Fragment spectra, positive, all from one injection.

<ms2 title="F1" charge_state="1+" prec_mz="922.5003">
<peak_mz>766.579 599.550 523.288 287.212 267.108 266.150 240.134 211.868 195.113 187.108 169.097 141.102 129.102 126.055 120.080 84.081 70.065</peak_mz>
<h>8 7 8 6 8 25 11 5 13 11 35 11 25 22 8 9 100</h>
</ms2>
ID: Fragments with one fitting formula: 169.097 C8H13N2O2+, 141.102 C7H13N2O+, 126.055 C6H8NO2+, 120.080 C8H10N+, 84.081 C5H10N+, 70.065 C4H8N+. Formula: undetermined. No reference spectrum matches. tR 0.6 min.

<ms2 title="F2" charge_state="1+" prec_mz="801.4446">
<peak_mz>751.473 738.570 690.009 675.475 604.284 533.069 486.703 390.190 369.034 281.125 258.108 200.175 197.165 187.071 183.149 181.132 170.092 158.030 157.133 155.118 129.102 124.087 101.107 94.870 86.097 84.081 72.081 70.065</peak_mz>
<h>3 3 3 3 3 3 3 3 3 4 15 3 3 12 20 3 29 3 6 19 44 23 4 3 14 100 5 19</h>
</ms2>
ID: Fragments with one fitting formula: 170.092 C7H12N3O2+, 157.133 C8H17N2O+, 155.118 C8H15N2O+, 124.087 C6H10N3+, 86.097 C5H12N+, 84.081 C5H10N+, 70.065 C4H8N+. Formula: undetermined. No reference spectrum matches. tR 1.1 min.

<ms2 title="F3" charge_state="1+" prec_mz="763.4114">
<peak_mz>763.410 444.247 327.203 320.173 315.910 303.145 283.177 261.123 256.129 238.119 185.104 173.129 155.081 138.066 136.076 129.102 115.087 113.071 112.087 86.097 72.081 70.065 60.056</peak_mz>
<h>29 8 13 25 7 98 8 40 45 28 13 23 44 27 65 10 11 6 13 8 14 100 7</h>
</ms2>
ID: Fragments with one fitting formula: 138.066 C6H8N3O+, 136.076 C8H10NO+, 115.087 C5H11N2O+, 113.071 C5H9N2O+, 112.087 C5H10N3+, 86.097 C5H12N+, 72.081 C4H10N+, 70.065 C4H8N+. Formula: undetermined. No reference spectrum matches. tR 1.1 min.

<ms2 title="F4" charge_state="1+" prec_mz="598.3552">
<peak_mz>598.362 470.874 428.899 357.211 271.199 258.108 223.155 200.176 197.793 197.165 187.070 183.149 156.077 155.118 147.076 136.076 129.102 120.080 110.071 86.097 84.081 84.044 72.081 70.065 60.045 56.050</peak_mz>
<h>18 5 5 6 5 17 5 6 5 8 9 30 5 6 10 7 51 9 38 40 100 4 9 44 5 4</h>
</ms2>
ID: Fragments with one fitting formula: 147.076 C5H11N2O3+, 136.076 C8H10NO+, 120.080 C8H10N+, 110.071 C5H8N3+, 86.097 C5H12N+, 84.081 C5H10N+, 72.081 C4H10N+, 70.065 C4H8N+. Formula: undetermined. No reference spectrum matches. tR 1.2 min.

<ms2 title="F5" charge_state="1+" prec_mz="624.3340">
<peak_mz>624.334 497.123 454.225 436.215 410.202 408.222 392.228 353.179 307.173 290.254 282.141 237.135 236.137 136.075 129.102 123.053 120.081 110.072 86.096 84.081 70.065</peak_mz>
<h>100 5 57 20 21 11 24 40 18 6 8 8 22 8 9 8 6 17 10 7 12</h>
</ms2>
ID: Fragments with one fitting formula: 120.081 C8H10N+, 86.096 C5H12N+, 84.081 C5H10N+, 70.065 C4H8N+. Formula: undetermined. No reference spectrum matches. tR 1.3 min.

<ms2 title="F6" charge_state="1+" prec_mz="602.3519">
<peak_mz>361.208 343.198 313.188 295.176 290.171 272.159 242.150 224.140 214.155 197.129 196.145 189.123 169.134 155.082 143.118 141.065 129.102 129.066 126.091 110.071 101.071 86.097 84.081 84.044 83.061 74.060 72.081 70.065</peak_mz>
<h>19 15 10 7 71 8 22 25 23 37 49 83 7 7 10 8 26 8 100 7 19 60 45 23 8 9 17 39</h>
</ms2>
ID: Fragments with one fitting formula: 169.134 C9H17N2O+, 155.082 C7H11N2O2+, 143.118 C7H15N2O+, 141.065 C6H9N2O2+, 129.066 C5H9N2O2+, 126.091 C7H12NO+, 101.071 C4H9N2O+, 86.097 C5H12N+, 84.081 C5H10N+, 84.044 C4H6NO+, 83.061 C4H7N2+, 74.060 C3H8NO+, 72.081 C4H10N+, 70.065 C4H8N+. Formula: undetermined. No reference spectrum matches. tR 1.4 min.

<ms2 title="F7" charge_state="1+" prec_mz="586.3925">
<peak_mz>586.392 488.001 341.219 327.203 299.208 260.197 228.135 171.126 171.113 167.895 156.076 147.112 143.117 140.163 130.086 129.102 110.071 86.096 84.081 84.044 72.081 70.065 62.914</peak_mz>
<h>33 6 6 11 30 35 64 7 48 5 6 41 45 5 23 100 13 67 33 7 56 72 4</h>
<label>"C27H52N7O7+ precursor" "" "" "C15H27N4O4+" "C14H27N4O3+" "C12H26N3O3+" "C10H18N3O3+" "" "C8H15N2O2+" "" "C6H10N3O2+" "C6H15N2O2+" "C7H15N2O+" "" "C6H12NO2+" "" "C5H8N3+" "C5H12N+" "C5H10N+" "C4H6NO+" "C4H10N+" "C4H8N+" ""</label>
</ms2>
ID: [M+H]+ of C27H51N7O7; a weak lead is CCC(C)C(NC(=O)C(CC(C)C)NC(=O)CNC(=O)C(N)C(C)C)C(=O)NCC(=O)NC(CCCCN)C(=O)O or something close to it. (p = 0.51). tR 1.5 min.

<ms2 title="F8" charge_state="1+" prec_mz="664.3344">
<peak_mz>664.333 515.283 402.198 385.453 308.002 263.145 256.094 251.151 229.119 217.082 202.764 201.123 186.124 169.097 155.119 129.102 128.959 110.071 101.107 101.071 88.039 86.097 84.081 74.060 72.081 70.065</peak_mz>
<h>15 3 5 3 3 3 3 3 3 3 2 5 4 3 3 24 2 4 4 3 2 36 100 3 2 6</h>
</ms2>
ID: Fragments with one fitting formula: 86.097 C5H12N+, 84.081 C5H10N+, 70.065 C4H8N+. Formula: undetermined. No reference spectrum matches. tR 1.5 min.

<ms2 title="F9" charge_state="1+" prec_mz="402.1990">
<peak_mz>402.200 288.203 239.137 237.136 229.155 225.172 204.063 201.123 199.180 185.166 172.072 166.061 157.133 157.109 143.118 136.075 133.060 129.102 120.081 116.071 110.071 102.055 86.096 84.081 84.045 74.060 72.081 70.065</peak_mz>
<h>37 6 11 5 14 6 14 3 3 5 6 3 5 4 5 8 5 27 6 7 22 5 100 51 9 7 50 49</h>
<label>"C19H29N3NaO5+ precursor" "" "C10H20N2NaO3+" "C14H18N2Na+" "C11H21N2O3+" "" "C9H11NNaO3+" "" "" "C10H21N2O+" "C6H10N3O3+" "" "C8H17N2O+" "" "C7H15N2O+" "C8H10NO+" "C4H9N2O3+" "" "C8H10N+" "C5H10NO2+" "C5H8N3+" "C4H8NO2+" "C5H12N+" "C5H10N+" "C4H6NO+" "C3H8NO+" "C4H10N+" "C4H8N+"</label>
</ms2>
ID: Ion C19H29N3NaO5+, likely [M+Na]+ of C19H29N3O5; structure open. Another ion of the same compound would help confirm this. (p = 0.86). tR 1.5 min.

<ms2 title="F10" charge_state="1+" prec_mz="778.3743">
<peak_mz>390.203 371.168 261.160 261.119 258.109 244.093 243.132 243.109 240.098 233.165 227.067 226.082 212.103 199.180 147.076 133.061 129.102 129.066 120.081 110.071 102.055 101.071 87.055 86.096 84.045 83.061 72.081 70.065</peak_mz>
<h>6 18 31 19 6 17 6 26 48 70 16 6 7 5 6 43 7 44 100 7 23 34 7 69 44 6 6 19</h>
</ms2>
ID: Fragments with one fitting formula: 147.076 C5H11N2O3+, 129.066 C5H9N2O2+, 120.081 C8H10N+, 110.071 C5H8N3+, 102.055 C4H8NO2+, 101.071 C4H9N2O+, 87.055 C3H7N2O+, 86.096 C5H12N+, 84.045 C4H6NO+, 83.061 C4H7N2+, 72.081 C4H10N+, 70.065 C4H8N+. Formula: undetermined. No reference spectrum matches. tR 2.0 min.

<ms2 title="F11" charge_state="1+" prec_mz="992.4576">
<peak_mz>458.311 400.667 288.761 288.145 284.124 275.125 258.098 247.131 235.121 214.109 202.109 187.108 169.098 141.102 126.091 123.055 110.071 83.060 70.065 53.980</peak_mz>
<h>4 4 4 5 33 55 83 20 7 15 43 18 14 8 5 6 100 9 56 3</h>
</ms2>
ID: Fragments with one fitting formula: 123.055 C6H7N2O+, 110.071 C5H8N3+, 83.060 C4H7N2+, 70.065 C4H8N+. Formula: undetermined. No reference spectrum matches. tR 2.1 min.

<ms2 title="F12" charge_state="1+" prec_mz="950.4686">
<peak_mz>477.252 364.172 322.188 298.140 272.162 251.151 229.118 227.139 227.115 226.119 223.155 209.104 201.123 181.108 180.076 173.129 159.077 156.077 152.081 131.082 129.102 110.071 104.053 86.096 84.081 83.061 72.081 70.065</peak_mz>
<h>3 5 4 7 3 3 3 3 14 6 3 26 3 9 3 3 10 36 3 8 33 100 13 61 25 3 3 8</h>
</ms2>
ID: Fragments with one fitting formula: 159.077 C6H11N2O3+, 156.077 C6H10N3O2+, 131.082 C5H11N2O2+, 110.071 C5H8N3+, 86.096 C5H12N+, 84.081 C5H10N+, 70.065 C4H8N+. Formula: undetermined. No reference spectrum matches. tR 2.2 min.

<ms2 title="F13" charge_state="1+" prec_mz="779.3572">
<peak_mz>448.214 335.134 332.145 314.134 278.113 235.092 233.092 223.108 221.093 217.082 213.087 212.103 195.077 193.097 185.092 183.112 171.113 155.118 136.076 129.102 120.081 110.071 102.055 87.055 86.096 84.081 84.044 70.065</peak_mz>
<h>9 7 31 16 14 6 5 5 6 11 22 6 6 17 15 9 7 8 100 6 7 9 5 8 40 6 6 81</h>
<label>"" "" "" "" "" "C8H15N2O6+" "C12H13N2O3+" "C11H15N2O3+" "C11H13N2O3+" "C8H13N2O5+" "C9H13N2O4+" "C9H14N3O3+" "C9H11N2O3+" "C10H13N2O2+" "C8H13N2O3+" "C9H15N2O2+" "C8H15N2O2+" "C8H15N2O+" "C8H10NO+" "" "C8H10N+" "C5H8N3+" "C4H8NO2+" "C3H7N2O+" "C5H12N+" "C5H10N+" "C4H6NO+" "C4H8N+"</label>
</ms2>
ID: Ion C34H51N8O13+, likely [M+H]+ of C34H50N8O13; structure open. Class: Polypeptides. (p = 0.79). tR 2.2 min.

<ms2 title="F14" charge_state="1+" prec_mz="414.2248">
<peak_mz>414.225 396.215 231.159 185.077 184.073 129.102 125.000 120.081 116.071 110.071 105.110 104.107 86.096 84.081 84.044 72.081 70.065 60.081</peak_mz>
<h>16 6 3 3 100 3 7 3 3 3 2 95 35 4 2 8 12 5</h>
<label>"C17H37NO8P+ precursor" "C17H35NO7P+ (loss of H2O)" "" "" "C5H15NO4P+" "" "C2H6O4P+" "" "" "" "" "C5H14NO+" "C5H12N+" "" "" "C4H10N+" "C4H8N+" "C3H10N+"</label>
</ms2>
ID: A weak lead: LPC 9:0;O, C17H36NO8P, [M+H]+. (p = 0.83). tR 2.6 min.

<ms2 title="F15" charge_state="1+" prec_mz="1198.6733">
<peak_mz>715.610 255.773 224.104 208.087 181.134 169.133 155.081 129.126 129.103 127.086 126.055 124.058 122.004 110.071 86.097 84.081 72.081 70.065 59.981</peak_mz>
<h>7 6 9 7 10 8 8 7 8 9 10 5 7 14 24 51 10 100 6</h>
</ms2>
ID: Fragments with one fitting formula: 127.086 C6H11N2O+, 126.055 C6H8NO2+, 110.071 C5H8N3+, 86.097 C5H12N+, 84.081 C5H10N+, 72.081 C4H10N+, 70.065 C4H8N+. Formula: undetermined. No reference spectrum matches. tR 2.9 min.

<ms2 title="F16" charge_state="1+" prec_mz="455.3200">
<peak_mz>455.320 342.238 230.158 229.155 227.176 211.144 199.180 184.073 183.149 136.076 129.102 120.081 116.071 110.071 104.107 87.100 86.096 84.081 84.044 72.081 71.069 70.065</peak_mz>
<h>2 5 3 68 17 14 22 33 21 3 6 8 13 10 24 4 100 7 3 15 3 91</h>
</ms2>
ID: Fragments with one fitting formula: 120.081 C8H10N+, 116.071 C5H10NO2+, 110.071 C5H8N3+, 104.107 C5H14NO+, 86.096 C5H12N+, 84.081 C5H10N+, 72.081 C4H10N+, 70.065 C4H8N+. Formula: undetermined. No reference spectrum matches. tR 3.3 min.

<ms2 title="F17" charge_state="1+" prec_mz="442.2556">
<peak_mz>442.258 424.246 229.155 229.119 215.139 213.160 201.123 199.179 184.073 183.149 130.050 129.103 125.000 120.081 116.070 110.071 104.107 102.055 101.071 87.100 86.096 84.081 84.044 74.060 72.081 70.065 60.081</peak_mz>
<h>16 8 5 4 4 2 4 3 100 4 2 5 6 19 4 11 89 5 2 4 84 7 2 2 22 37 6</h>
<label>"C19H41NO8P+ precursor" "C19H39NO7P+ (loss of H2O)" "" "" "" "" "" "" "C5H15NO4P+" "" "" "" "C2H6O4P+" "C8H10N+" "" "" "C5H14NO+" "C4H8NO2+" "" "" "C5H12N+" "C5H10N+" "" "" "C4H10N+" "C4H8N+" "C3H10N+"</label>
</ms2>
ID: A weak lead: LPC 11:0;O, C19H40NO8P, [M+H]+. (p = 0.57). tR 3.4 min.

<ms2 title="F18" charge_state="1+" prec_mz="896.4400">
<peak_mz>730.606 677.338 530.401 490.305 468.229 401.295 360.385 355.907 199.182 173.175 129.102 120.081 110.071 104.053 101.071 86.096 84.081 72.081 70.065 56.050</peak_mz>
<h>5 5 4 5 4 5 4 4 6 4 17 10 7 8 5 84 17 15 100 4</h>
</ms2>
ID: Fragments with one fitting formula: 120.081 C8H10N+, 110.071 C5H8N3+, 101.071 C4H9N2O+, 86.096 C5H12N+, 84.081 C5H10N+, 72.081 C4H10N+, 70.065 C4H8N+. Formula: undetermined. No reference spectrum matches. tR 3.5 min.

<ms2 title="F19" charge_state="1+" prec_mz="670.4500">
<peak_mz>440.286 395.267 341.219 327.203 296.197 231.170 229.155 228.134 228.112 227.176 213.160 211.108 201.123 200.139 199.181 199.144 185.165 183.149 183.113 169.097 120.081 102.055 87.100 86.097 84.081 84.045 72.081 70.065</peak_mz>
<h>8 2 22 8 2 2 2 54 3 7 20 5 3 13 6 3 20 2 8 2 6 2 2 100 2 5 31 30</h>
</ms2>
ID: Fragments with one fitting formula: 120.081 C8H10N+, 86.097 C5H12N+, 72.081 C4H10N+, 70.065 C4H8N+. Formula: undetermined. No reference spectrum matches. tR 3.6 min.

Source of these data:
Organism: Mus musculus
MS platform: Q Exactive
Extract: methanol-water (1:1)
Method: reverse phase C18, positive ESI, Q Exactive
Material: duodenum
Dataset: ABX 3D Mouse Plates 1-16
